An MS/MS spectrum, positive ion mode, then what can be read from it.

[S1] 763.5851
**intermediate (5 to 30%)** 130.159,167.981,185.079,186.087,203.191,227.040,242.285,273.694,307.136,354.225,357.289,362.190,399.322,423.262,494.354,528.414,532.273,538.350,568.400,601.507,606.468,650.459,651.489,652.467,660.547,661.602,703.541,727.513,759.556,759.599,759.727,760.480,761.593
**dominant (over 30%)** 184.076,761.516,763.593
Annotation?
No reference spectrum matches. No confident formula. Low-mass fragments fit 130.159 C8H20N+. Retention time: 11.5 min.

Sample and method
Study organism: Homo sapiens
MS platform: maXis
Preparation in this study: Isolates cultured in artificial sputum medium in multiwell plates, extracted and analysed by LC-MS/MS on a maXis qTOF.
Medium: artificial sputum medium
Material: culture
Study: CF Strains ASM Media
Accession: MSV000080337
